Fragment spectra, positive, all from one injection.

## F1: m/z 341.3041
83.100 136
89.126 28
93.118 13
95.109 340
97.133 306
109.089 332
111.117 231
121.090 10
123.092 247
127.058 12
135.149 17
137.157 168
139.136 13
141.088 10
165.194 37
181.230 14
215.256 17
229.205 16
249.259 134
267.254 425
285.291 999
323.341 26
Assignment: Tentative composition C21H41O3+. A better scan would help confirm this. Some main peaks are unassigned, so the spectrum may be mixed. Eluted at 11.7 min.

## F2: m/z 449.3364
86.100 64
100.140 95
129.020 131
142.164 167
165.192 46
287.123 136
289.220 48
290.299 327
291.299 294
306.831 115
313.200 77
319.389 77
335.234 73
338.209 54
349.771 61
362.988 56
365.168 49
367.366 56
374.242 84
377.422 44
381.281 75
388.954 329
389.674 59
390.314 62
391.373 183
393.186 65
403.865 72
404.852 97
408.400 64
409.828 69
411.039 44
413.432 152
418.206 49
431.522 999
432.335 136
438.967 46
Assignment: Tentative composition C26H45N2O4+. A better scan would help confirm this. Some main peaks are unassigned, so the spectrum may be mixed. Eluted at 10.8 min.

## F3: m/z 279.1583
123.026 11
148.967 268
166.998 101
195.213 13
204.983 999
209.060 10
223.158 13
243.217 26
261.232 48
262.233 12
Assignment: Ion formula C16H23O4+; adduct and structure open. A better scan would help confirm this. Some main peaks are unassigned, so the spectrum may be mixed. Eluted at 11.3 min.

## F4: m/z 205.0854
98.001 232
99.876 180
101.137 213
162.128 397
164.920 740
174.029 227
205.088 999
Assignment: Tentative composition C12H13O3+. A better scan would help confirm this. Eluted at 11.6 min.

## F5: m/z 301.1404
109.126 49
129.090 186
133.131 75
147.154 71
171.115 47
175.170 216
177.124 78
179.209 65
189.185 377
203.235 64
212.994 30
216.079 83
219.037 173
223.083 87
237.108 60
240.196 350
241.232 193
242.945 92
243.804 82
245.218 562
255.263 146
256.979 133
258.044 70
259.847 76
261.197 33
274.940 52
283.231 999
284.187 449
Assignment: Ion formula C16H22NaO4+; adduct and structure open. A better scan would help confirm this. Some main peaks are unassigned, so the spectrum may be mixed. Eluted at 11.9 min.

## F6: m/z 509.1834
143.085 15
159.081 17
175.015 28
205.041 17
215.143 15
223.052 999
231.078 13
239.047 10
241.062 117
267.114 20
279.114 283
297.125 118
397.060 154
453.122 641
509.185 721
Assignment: Reads as metal adduct ion. (p = 0.66). Eluted at 12.1 min.

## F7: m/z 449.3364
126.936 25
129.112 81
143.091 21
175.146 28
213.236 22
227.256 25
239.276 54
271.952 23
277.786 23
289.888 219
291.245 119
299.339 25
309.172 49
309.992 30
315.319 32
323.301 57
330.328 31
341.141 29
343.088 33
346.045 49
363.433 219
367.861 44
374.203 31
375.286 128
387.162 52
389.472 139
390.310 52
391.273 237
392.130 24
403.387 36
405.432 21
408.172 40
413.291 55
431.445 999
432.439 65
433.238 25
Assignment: Tentative composition C26H45N2O4+. A better scan would help confirm this. Some main peaks are unassigned, so the spectrum may be mixed. Eluted at 11.4 min.

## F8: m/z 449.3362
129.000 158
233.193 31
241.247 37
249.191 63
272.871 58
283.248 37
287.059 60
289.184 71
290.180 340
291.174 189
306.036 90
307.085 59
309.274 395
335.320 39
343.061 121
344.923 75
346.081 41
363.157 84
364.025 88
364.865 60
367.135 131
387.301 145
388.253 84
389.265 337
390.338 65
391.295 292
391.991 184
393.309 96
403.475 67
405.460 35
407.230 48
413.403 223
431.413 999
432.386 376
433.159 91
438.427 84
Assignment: Tentative composition C26H45N2O4+. A better scan would help confirm this. Some main peaks are unassigned, so the spectrum may be mixed. Eluted at 11.9 min.

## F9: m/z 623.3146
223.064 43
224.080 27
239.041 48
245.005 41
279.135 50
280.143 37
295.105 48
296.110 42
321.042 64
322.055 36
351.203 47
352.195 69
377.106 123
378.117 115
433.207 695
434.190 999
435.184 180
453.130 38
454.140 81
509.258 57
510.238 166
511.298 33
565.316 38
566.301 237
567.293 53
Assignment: Ion formula C33H51O7P2+; adduct and structure open. The selected precursor is its M+2 isotope peak. Eluted at 12.0 min.

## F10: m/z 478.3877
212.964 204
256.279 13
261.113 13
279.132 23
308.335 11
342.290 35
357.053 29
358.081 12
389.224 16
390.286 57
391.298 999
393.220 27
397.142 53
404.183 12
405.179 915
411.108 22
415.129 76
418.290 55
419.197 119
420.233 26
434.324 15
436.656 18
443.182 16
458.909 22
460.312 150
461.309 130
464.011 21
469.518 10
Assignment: Tentative composition C29H52NO4+. A better scan would help confirm this. Some main peaks are unassigned, so the spectrum may be mixed. Eluted at 11.6 min.

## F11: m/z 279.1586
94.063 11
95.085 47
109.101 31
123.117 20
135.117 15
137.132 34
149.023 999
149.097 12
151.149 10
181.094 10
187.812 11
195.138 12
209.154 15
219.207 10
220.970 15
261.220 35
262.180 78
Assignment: Tentatively Dibutyl phthalate, CCCCOC(=O)c1ccccc1C(=O)OCCCC or a related isomer (C16H22O4, [M+H]+). Likely class: Benzene and substituted derivatives. (p = 0.51). Eluted at 10.8 min.
Peaks:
- m/z 95.085 C7H11+
- m/z 149.023 C8H5O3+
Structure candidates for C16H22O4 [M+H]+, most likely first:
- Dibutyl phthalate, CCCCOC(=O)c1ccccc1C(=O)OCCCC, p=0.51
- Diisobutyl phthalate, CC(C)COC(=O)c1ccccc1C(=O)OCC(C)C, p=0.07
- MEHP, CCCCC(CC)COC(=O)c1ccccc1C(=O)O, p=0.05
- something else, p=0.37

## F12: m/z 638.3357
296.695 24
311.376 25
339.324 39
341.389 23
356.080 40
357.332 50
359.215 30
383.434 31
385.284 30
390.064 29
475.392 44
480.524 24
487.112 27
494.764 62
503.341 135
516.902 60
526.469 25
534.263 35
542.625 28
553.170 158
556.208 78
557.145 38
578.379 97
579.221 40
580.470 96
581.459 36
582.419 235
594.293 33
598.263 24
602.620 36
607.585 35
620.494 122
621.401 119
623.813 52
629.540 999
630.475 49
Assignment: Tentative composition C33H54NO7P2+. This ion alone may not settle the call. Some main peaks are unassigned, so the spectrum may be mixed. Eluted at 12.3 min.

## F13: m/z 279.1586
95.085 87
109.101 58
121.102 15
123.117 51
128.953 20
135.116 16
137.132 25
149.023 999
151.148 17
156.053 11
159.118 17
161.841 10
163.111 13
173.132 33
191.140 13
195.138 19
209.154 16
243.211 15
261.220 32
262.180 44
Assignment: Tentatively Dibutyl phthalate, CCCCOC(=O)c1ccccc1C(=O)OCCCC or a related isomer (C16H22O4, [M+H]+). Likely class: Benzene and substituted derivatives. (p = 0.51). Eluted at 12.5 min.
Peaks:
- m/z 95.085 C7H11+
- m/z 109.101 C8H13+
- m/z 123.117 C9H15+
- m/z 149.023 C8H5O3+
Structure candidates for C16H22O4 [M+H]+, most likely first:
- Dibutyl phthalate, CCCCOC(=O)c1ccccc1C(=O)OCCCC, p=0.51
- Diisobutyl phthalate, CC(C)COC(=O)c1ccccc1C(=O)OCC(C)C, p=0.07
- MEHP, CCCCC(CC)COC(=O)c1ccccc1C(=O)O, p=0.05
- something else, p=0.37

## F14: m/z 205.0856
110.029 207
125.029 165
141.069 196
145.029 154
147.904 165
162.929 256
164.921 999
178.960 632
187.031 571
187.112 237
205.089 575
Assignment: Tentative composition C12H13O3+. A better scan would help confirm this. Eluted at 11.9 min.

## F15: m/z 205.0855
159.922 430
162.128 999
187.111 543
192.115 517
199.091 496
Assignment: Tentative composition C12H13O3+. A better scan would help confirm this. Eluted at 11.2 min.

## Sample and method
MS platform: LTQ Velos ETD
Run details: method: LC-MS/MS lipidomics positive mode; run type: pooled QC
Data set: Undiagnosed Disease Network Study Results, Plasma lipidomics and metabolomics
